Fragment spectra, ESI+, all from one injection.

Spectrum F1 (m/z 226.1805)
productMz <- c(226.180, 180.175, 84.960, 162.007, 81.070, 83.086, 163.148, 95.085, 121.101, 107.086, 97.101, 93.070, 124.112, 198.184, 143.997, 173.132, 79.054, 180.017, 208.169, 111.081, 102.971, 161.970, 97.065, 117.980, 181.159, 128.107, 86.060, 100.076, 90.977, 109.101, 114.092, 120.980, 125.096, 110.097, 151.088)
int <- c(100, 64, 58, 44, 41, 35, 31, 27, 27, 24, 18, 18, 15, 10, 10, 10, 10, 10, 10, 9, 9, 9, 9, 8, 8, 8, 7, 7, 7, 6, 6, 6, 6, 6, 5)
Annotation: Ion formula probably C13H24NO2+. RT 203 s.
Assigned peaks: m/z 79.054 C6H7+ (C7H17NO2 lost); m/z 81.070 C6H9+ (C7H15NO2 lost); m/z 83.086 C6H11+ (C7H13NO2 lost); m/z 86.060 C4H8NO+ (C9H16O lost); m/z 93.070 C7H9+ (C6H15NO2 lost); m/z 95.085 C7H11+ (C6H13NO2 lost); m/z 97.065 C6H9O+ (C7H15NO lost); m/z 97.101 C7H13+ (C6H11NO2 lost); m/z 100.076 C5H10NO+ (C8H14O lost); m/z 107.086 C8H11+ (C5H13NO2 lost); m/z 109.101 C8H13+ (C5H11NO2 lost); m/z 110.097 C7H12N+ (C6H12O2 lost); m/z 111.081 C7H11O+ (C6H13NO lost); m/z 114.092 C6H12NO+ (C7H12O lost); m/z 121.101 C9H13+ (C4H11NO2 lost); m/z 124.112 C8H14N+ (C5H10O2 lost); m/z 125.096 C8H13O+ (C5H11NO lost); m/z 128.107 C7H14NO+ (C6H10O lost); m/z 163.148 C12H19+ (CH5NO2 lost); m/z 173.132 C13H17+ (2 H2O + NH3 lost); m/z 180.175 C12H22N+ (CH2O2 lost); m/z 181.159 C12H21O+ (CH3NO lost); m/z 208.169 C13H22NO+ (H2O lost); m/z 226.180 precursor

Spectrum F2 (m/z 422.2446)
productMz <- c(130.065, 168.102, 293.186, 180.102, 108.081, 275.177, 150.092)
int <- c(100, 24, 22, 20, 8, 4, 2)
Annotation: Likely formula C25H31N3O3 ([M+H]+, ion C25H32N3O3+). RT 255 s.
Assigned peaks: m/z 108.081 C7H10N+; m/z 130.065 C9H8N+; m/z 168.102 C9H14NO2+; m/z 180.102 C10H14NO2+; m/z 293.186 C16H25N2O3+ (C9H7N lost)

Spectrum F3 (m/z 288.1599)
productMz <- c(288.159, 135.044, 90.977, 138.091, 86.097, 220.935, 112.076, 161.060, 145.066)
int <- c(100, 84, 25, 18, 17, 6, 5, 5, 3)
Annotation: [M+H]+ of C17H21NO3, probably Piperanine, O=C(C=CCCc1ccc2c(c1)OCO2)N1CCCCC1. Likely class: Benzodioxoles. RT 289 s.
Assigned peaks: m/z 86.097 C5H12N+ (*N1CCCCC1); m/z 112.076 C6H10NO+ (*C(=O)N1CCCCC1); m/z 135.044 C8H7O2+ methylenedioxybenzyl or methoxybenzoyl; m/z 138.091 C8H12NO+ (*C=CC(=O)N1CCCCC1); m/z 161.060 C10H9O2+ (C7H13NO lost); m/z 288.159 precursor
Structure candidates for C17H21NO3 [M+H]+, most likely first: Piperanine, O=C(C=CCCc1ccc2c(c1)OCO2)N1CCCCC1 (0.85); not listed (0.15)

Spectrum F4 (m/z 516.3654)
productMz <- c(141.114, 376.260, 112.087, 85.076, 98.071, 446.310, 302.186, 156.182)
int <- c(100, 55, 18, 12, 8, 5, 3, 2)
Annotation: Low-mass fragments fit 141.114 C6H13N4+, 112.087 C5H10N3+, 98.071 C4H8N3+, 85.076 C4H9N2+. No confident formula. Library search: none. RT 298 s.

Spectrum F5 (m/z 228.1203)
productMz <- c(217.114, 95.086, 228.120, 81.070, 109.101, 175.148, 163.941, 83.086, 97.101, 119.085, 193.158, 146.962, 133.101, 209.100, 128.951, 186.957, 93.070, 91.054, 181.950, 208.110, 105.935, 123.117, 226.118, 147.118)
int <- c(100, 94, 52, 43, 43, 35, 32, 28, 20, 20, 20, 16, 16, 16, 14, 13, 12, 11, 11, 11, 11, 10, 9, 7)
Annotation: Low-mass fragments fit 97.101 C7H13+, 83.086 C6H11+. No confident formula. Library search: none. RT 299 s.

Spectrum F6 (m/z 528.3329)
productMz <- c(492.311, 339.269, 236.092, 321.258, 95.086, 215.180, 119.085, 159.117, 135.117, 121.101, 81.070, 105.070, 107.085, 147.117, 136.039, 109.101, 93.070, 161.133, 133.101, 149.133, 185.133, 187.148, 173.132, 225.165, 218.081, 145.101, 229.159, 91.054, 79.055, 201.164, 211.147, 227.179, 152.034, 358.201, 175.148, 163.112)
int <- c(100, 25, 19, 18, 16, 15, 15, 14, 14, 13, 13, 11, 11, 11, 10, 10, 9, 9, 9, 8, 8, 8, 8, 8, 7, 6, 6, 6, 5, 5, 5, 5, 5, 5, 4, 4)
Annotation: Likely formula C31H45NO6 ([M+H]+, ion C31H46NO6+). Likely class: Steroids and steroid derivatives. RT 364 s.
Assigned peaks: m/z 79.055 C6H7+; m/z 81.070 C6H9+; m/z 91.054 C7H7+; m/z 93.070 C7H9+; m/z 95.086 C7H11+; m/z 105.070 C8H9+; m/z 107.085 C8H11+; m/z 109.101 C8H13+; m/z 119.085 C9H11+; m/z 121.101 C9H13+; m/z 133.101 C10H13+; m/z 135.117 C10H15+; m/z 136.039 C7H6NO2+; m/z 145.101 C11H13+; m/z 147.117 C11H15+; m/z 149.133 C11H17+; m/z 152.034 C7H6NO3+; m/z 159.117 C12H15+; m/z 161.133 C12H17+; m/z 163.112 C11H15O+; m/z 173.132 C13H17+; m/z 175.148 C13H19+; m/z 185.133 C14H17+; m/z 187.148 C14H19+; m/z 201.164 C15H21+; m/z 211.147 C16H19+; m/z 215.180 C16H23+; m/z 218.081 C12H12NO3+; m/z 225.165 C17H21+; m/z 227.179 C17H23+; m/z 229.159 C16H21O+; m/z 236.092 C12H14NO4+; m/z 321.258 C24H33+; m/z 339.269 C24H35O+ (C7H11NO5 lost); m/z 358.201 C21H28NO4+ (C10H18O2 lost); m/z 492.311 C31H42NO4+ (2 H2O lost)
Structure candidates for C31H45NO6 [M+H]+, most likely first: CC(CCC(=O)Nc1ccc(O)c(C(=O)O)c1)C1CCC2C3CCC4CC(O)CCC4(C)C3CC(O)C12C (in silico) (0.15); CC(CCC(=O)Nc1ccc(O)c(C(=O)O)c1)C1CCC2C3C(O)CC4CC(O)CCC4(C)C3CCC12C (0.06); not listed (0.79)

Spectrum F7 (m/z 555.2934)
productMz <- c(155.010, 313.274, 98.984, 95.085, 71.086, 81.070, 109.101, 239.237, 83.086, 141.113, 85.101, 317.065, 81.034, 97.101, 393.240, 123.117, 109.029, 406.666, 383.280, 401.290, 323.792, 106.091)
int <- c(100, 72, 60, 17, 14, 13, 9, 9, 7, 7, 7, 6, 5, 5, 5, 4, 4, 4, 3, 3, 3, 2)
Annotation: Likely the lipid LPI 16:0 (C25H49O12P, [M+H-H2O]+). RT 366 s.
Assigned peaks: m/z 71.086 C5H11+; m/z 81.034 C5H5O+; m/z 81.070 C6H9+; m/z 83.086 C6H11+; m/z 85.101 C6H13+; m/z 95.085 C7H11+; m/z 97.101 C7H13+; m/z 98.984 H4O4P+; m/z 109.029 C6H5O2+; m/z 109.101 C8H13+; m/z 123.117 C9H15+; m/z 155.010 C3H8O5P+; m/z 239.237 C16H31O+; m/z 313.274 C19H37O3+; m/z 317.065 C9H18O10P+; m/z 393.240 C19H38O6P+ (C6H10O5 lost)

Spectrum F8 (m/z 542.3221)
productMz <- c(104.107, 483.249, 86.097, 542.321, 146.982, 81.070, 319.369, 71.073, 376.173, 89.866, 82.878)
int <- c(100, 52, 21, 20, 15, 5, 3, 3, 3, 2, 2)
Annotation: Likely formula C26H50NO7P ([M+Na]+, ion C26H50NNaO7P+). Likely class: Glycerophospholipids. RT 377 s.
Assigned peaks: m/z 81.070 C6H9+; m/z 86.097 C5H12N+; m/z 104.107 C5H14NO+; m/z 146.982 C2H5NaO4P+; m/z 483.249 C23H41NaO7P+ (C3H9N lost); m/z 542.321 precursor

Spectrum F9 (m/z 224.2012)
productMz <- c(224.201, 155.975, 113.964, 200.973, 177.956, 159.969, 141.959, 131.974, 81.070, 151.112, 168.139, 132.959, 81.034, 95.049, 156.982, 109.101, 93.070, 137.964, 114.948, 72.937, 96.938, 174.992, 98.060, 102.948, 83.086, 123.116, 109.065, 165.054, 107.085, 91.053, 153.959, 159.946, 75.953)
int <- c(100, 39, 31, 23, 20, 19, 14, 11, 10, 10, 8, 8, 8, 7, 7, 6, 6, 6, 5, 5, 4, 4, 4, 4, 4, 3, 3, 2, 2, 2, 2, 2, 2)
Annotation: Ion formula C14H26NO+; adduct and structure open. Much of the strong signal is not assigned to this ion. RT 378 s.

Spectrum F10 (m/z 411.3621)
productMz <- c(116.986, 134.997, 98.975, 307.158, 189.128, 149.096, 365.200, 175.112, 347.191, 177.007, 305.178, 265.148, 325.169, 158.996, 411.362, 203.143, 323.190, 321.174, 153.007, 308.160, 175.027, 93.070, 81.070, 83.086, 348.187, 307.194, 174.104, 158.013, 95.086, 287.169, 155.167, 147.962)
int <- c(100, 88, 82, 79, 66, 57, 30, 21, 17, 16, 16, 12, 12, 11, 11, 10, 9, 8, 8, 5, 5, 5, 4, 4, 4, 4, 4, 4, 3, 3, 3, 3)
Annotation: Ion formula C29H47O+; adduct and structure open. A better scan would help confirm this. Much of the strong signal is not assigned to this ion. RT 398 s.

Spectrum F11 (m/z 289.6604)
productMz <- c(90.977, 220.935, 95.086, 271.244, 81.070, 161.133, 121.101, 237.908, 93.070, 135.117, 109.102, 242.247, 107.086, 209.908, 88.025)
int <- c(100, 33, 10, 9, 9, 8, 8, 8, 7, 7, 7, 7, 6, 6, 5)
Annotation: Low-mass fragments fit 81.070 C6H9+. No confident formula. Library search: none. RT 426 s.

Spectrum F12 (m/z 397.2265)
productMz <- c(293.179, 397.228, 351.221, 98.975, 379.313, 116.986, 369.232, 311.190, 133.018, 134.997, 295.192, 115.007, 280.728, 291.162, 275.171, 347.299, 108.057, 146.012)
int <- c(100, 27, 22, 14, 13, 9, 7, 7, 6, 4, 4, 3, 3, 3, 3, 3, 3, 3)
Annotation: Mass differences fit CH2O2 to 351.221. Tentative formulas, best first: C19H33N4O3S+ 0.22. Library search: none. RT 448 s.

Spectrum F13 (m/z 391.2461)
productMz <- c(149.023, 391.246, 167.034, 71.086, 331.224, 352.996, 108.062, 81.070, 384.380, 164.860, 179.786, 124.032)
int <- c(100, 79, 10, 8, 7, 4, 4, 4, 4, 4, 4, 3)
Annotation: Ion formula probably C21H36NaO5+. RT 476 s.
Assigned peaks: m/z 71.086 C5H11+; m/z 149.023 C8H5O3+; m/z 167.034 C8H7O4+; m/z 331.224 C19H32NaO3+ (C2H4O2 lost); m/z 391.246 precursor

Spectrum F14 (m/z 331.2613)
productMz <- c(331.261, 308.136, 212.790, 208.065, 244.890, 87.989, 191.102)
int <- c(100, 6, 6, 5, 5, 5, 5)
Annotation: Ion formula probably C20H36NaO2+. Another ion of the same compound would help confirm this. RT 478 s.

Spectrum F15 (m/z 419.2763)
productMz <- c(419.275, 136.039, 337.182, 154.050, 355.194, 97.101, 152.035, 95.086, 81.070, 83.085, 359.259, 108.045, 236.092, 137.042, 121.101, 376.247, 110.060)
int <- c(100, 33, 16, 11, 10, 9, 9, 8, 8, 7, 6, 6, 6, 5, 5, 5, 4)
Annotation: Ion formula probably C23H40NaO5+. Another ion of the same compound would help confirm this. RT 495 s.

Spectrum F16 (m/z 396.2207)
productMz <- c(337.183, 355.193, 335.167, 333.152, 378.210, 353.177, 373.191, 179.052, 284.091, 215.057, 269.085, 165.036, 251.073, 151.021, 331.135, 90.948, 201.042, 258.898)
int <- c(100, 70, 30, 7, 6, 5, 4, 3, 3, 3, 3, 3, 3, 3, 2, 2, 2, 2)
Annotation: Tentative formulas, best first: C21H34NO4S+ 0.86. The first would be C21H33NO4S as [M+H]+. Under C21H34NO4S+: peaks explained: 378.210 C21H32NO3S+, 355.193 C19H31O4S+, 353.177 C19H29O4S+, 337.183 C19H29O3S+, 335.167 C19H27O3S+, 333.152 C19H25O3S+. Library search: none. RT 497 s.

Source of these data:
Organisms in the study include: Homo sapiens, Solanum lycopersicum
Acquired on: Q Exactive
Sample metadata: extract: 70/30 methanol/water, SPE; group: mixture percent fecal 1_fecal 2_tomato_serum: 50_50_0_0; method: C18 chromatography, positive mode, Q Exactive; material: mixture of extracts
Data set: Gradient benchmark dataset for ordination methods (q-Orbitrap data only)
